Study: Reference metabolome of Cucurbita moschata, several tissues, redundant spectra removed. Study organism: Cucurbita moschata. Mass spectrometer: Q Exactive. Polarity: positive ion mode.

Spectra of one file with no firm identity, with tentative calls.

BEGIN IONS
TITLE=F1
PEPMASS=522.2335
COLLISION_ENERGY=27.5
53.039 11 C4H5+
55.019 12 C3H3O+
55.055 5 C4H7+
57.034 9 C3H5O+
61.029 10 C2H5O2+
67.055 11 C5H7+
69.034 36 C4H5O+
70.066 5
71.050 7 C4H7O+
73.029 12 C3H5O2+
79.055 9 C6H7+
81.034 34 C5H5O+
81.070 7 C6H9+
85.029 100 C4H5O2+
87.008 49 C3H3O3+
91.055 49 C7H7+
95.086 5 C7H11+
97.029 69 C5H5O2+
99.044 20 C5H7O2+
105.019 70 C3H5O4+
105.070 47 C8H9+
107.050 14 C7H7O+
109.029 28 C6H5O2+
109.102 7 C8H13+
117.019 6 C4H5O4+
127.039 82 C6H7O3+
129.070 15 C10H9+
145.049 39 C6H9O4+
159.029 15 C6H7O5+
207.117 20 C16H15+
213.039 6 C9H9O6+
225.127 41 C16H17O+
229.032 8
231.050 21 C9H11O7+
249.060 8
455.167 5
END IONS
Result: Best ion formula, uncertain: C26H36NO10+. Estimated probability 0.82.

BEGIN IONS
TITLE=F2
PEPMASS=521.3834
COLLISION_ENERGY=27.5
55.055 15 C4H7+
57.071 54 C4H9+
67.055 28 C5H7+
69.071 91 C5H9+
70.074 16
71.086 17 C5H11+
79.055 23 C6H7+
81.070 27 C6H9+
83.086 13 C6H11+
85.102 9 C6H13+
91.055 10 C7H7+
93.070 31 C7H9+
95.050 8 C6H7O+
95.086 44 C7H11+
105.070 8 C8H9+
107.086 21 C8H11+
109.101 12 C8H13+
115.076 15 C6H11O2+
117.070 7 C9H9+
119.086 9 C9H11+
121.101 11 C9H13+
131.007 7
135.117 32 C10H15+
141.010 7
143.007 9
145.101 21 C11H13+
163.112 49 C11H15O+
181.122 11 C11H17O2+
197.073 19
198.076 11
199.070 27
200.073 10
227.128 100 C12H19O4+
465.098 17
466.096 8
521.384 68 C31H53O6+ (precursor)
END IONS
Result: Best ion formula, uncertain: C31H53O6+. Estimated probability 0.81.

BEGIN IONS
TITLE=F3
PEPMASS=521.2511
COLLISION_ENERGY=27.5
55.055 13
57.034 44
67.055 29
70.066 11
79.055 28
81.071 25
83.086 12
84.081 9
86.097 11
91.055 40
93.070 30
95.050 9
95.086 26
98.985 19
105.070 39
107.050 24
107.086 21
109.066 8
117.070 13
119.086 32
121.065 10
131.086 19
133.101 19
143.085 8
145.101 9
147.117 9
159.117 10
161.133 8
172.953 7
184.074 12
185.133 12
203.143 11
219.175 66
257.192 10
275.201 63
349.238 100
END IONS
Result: Fragments with one fitting formula: 161.133 C12H17+, 159.117 C12H15+, 147.117 C11H15+, 145.101 C11H13+, 133.101 C10H13+, 131.086 C10H11+, 121.065 C8H9O+, 119.086 C9H11+, 117.070 C9H9+, 109.066 C7H9O+, 107.086 C8H11+, 107.050 C7H7O+, 105.070 C8H9+, 95.086 C7H11+, 95.050 C6H7O+, 93.070 C7H9+, 91.055 C7H7+, 86.097 C5H12N+, 84.081 C5H10N+, 83.086 C6H11+, 81.071 C6H9+. Formula: undetermined. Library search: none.

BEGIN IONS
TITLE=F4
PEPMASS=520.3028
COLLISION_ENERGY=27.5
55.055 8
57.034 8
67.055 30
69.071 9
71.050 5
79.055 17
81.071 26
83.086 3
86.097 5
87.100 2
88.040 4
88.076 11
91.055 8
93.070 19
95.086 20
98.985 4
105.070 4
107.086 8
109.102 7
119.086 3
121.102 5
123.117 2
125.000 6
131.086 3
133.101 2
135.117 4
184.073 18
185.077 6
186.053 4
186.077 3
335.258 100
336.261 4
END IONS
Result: Fragments with one fitting formula: 121.102 C9H13+, 109.102 C8H13+, 107.086 C8H11+, 95.086 C7H11+, 93.070 C7H9+, 91.055 C7H7+, 88.076 C4H10NO+, 86.097 C5H12N+, 81.071 C6H9+, 79.055 C6H7+. Formula: undetermined. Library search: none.

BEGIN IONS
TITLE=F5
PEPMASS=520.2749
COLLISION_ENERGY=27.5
55.055 10 C4H7+
67.055 11 C5H7+
69.034 16 C4H5O+
69.071 15 C5H9+
70.066 22 C4H8N+
79.055 13 C6H7+
81.034 14 C5H5O+
81.071 25 C6H9+
85.029 22 C4H5O2+
86.097 20 C5H12N+
87.008 10 C3H3O3+
89.060 17 C4H9O2+
91.055 17 C7H7+
93.070 33 C7H9+
95.050 10 C6H7O+
95.086 16 C7H11+
105.018 16 C3H5O4+
105.070 18 C8H9+
107.049 100 C7H7O+
107.086 20 C8H11+
108.053 25
109.101 13 C8H13+
119.086 15 C9H11+
120.081 19 C8H10N+
121.101 23 C9H13+
127.039 18 C6H7O3+
133.101 9 C10H13+
135.117 9 C10H15+
136.076 10 C8H10NO+
145.101 13 C11H13+
159.117 13 C12H15+
201.164 11 C15H21+
219.175 24 C15H23O+
250.112 10
263.118 14
279.113 13
END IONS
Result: Best ion formula, uncertain: C24H42NO11+. Estimated probability 0.59.

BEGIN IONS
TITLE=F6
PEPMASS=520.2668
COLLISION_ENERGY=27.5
55.055 9 C4H7+
57.034 7 C3H5O+
67.055 31 C5H7+
69.071 8 C5H9+
79.055 16 C6H7+
81.071 25 C6H9+
83.086 3
88.040 7 C3H6NO2+
91.055 9 C7H7+
93.070 19 C7H9+
95.086 21 C7H11+
98.985 5 H4O4P+
105.070 4 C8H9+
107.086 8 C8H11+
109.102 7 C8H13+
119.086 3
121.101 6 C9H13+
123.117 2
131.085 3
133.101 2
135.117 4
145.101 2
261.222 2
335.258 100
336.262 3
END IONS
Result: Composition C24H43NO9P+; not identified further. Estimated probability 0.99.

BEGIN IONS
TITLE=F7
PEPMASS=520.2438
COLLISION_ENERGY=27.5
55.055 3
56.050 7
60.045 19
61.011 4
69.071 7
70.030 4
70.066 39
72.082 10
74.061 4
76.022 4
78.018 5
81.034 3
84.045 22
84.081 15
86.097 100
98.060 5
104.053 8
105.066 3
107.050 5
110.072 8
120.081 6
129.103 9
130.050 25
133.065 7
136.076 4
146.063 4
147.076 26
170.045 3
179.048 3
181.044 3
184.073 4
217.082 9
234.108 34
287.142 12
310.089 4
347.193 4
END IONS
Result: Fragments with one fitting formula: 147.076 C5H11N2O3+, 130.050 C5H8NO3+, 129.103 C6H13N2O+, 120.081 C8H10N+, 110.072 C5H8N3+, 107.050 C7H7O+, 86.097 C5H12N+, 84.081 C5H10N+, 84.045 C4H6NO+. Formula: undetermined. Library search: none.

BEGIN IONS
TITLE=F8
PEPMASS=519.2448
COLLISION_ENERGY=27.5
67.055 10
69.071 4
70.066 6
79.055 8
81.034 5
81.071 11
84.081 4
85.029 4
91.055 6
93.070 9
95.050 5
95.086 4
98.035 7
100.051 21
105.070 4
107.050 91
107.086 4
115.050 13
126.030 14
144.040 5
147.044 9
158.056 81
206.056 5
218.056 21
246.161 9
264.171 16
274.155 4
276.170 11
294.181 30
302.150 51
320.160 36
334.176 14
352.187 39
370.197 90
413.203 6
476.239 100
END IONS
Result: Fragments with one fitting formula: 115.050 C4H7N2O2+, 107.050 C7H7O+, 100.051 C3H6N3O+, 98.035 C3H4N3O+, 95.050 C6H7O+, 93.070 C7H9+, 91.055 C7H7+, 81.034 C5H5O+, 79.055 C6H7+, 70.066 C4H8N+. Formula candidates: C25H35N4O8+ (score 0.14, explains 82%). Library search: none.

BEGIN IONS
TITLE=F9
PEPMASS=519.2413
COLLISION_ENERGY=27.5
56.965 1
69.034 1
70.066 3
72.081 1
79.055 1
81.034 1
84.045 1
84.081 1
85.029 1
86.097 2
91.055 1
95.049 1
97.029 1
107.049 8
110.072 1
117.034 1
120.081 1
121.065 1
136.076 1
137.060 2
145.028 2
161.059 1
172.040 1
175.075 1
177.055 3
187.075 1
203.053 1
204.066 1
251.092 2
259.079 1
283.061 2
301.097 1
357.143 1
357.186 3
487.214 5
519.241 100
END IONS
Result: Fragments with one fitting formula: 136.076 C8H10NO+, 121.065 C8H9O+, 120.081 C8H10N+, 110.072 C5H8N3+, 107.049 C7H7O+, 97.029 C5H5O2+, 95.049 C6H7O+, 91.055 C7H7+, 86.097 C5H12N+, 85.029 C4H5O2+, 84.081 C5H10N+, 84.045 C4H6NO+, 81.034 C5H5O+, 72.081 C4H10N+, 69.034 C4H5O+. Formula: undetermined. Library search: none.

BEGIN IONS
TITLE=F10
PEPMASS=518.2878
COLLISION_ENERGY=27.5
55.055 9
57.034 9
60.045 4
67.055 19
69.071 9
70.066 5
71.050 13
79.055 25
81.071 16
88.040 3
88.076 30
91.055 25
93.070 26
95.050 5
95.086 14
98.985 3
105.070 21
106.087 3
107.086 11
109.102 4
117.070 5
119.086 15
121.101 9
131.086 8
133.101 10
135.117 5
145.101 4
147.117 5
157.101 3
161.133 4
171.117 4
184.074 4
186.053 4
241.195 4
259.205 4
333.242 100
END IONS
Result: Fragments with one fitting formula: 147.117 C11H15+, 133.101 C10H13+, 131.086 C10H11+, 121.101 C9H13+, 119.086 C9H11+, 117.070 C9H9+, 107.086 C8H11+, 105.070 C8H9+, 95.086 C7H11+, 93.070 C7H9+, 91.055 C7H7+, 88.076 C4H10NO+, 81.071 C6H9+, 79.055 C6H7+. Formula candidates: C25H45NO8P+ (score 0.27, explains 76%). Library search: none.

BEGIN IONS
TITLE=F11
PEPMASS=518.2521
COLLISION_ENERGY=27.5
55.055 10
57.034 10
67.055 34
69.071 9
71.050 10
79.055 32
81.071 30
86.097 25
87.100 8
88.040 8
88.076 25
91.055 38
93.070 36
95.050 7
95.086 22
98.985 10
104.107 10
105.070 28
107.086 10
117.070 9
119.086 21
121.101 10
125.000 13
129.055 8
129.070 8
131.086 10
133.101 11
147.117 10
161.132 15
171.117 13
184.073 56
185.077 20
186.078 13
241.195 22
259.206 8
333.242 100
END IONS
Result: Fragments with one fitting formula: 171.117 C13H15+, 147.117 C11H15+, 133.101 C10H13+, 131.086 C10H11+, 129.070 C10H9+, 129.055 C6H9O3+, 121.101 C9H13+, 119.086 C9H11+, 117.070 C9H9+, 107.086 C8H11+, 105.070 C8H9+, 104.107 C5H14NO+, 95.086 C7H11+, 93.070 C7H9+, 91.055 C7H7+, 88.076 C4H10NO+, 88.040 C3H6NO2+, 86.097 C5H12N+, 81.071 C6H9+, 79.055 C6H7+. Formula: undetermined. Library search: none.

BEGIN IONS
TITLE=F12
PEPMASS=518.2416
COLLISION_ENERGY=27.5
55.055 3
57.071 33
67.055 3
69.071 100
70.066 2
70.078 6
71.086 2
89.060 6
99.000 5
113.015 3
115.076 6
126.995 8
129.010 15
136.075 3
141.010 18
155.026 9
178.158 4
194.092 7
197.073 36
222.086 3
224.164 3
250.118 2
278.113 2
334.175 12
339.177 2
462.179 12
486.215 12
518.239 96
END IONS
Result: Fragments with one fitting formula: 115.076 C6H11O2+, 89.060 C4H9O2+. Formula: undetermined. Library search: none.

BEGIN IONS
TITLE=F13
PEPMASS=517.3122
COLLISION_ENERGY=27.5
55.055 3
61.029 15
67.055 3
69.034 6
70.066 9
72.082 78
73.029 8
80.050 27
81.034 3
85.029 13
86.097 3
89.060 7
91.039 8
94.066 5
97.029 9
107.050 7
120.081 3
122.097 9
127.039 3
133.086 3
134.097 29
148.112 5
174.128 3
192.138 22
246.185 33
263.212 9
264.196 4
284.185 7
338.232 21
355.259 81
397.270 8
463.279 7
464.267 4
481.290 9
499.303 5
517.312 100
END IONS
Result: Fragments with one fitting formula: 134.097 C9H12N+, 122.097 C8H12N+, 107.050 C7H7O+, 97.029 C5H5O2+, 94.066 C6H8N+, 91.039 C3H7O3+, 89.060 C4H9O2+, 85.029 C4H5O2+, 80.050 C5H6N+, 73.029 C3H5O2+. Formula: undetermined. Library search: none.

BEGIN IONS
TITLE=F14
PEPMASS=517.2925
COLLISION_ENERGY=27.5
55.055 9 C4H7+
57.034 5 C3H5O+
57.071 11 C4H9+
67.055 15 C5H7+
69.071 38 C5H9+
71.086 5 C5H11+
79.055 9 C6H7+
81.070 19 C6H9+
83.086 5 C6H11+
91.055 9 C7H7+
93.070 12 C7H9+
95.086 14 C7H11+
105.070 11 C8H9+
107.086 11 C8H11+
109.065 12 C7H9O+
109.101 5 C8H13+
113.000 100 CH6O4P+
119.086 14 C9H11+
121.101 7 C9H13+
123.081 22 C8H11O+
133.101 10 C10H13+
135.080 15 C9H11O+
141.010 6
145.101 5 C11H13+
147.117 7 C11H15+
175.148 10 C13H19+
179.143 34 C12H19O+
187.037 16 C4H12O6P+
197.073 10
205.159 6 C14H21O+
289.216 11 C19H29O2+
331.263 57
349.273 10
387.289 8 C25H39O3+
405.300 82
517.293 5 C26H46O8P+ (precursor)
END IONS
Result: Best ion formula, uncertain: C26H46O8P+. Estimated probability 0.67.

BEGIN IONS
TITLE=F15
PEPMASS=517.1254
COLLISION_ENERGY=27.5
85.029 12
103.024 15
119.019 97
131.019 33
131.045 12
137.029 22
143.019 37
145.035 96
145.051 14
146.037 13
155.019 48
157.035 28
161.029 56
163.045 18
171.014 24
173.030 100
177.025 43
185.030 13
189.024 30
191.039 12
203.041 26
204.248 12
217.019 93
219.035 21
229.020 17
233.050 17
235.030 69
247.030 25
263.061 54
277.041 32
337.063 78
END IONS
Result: Neutral losses: C6H12O6 to 337.063. Fragments with one fitting formula: 145.051 C7H5N4+, 85.029 C4H5O2+. Formula: undetermined. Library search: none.
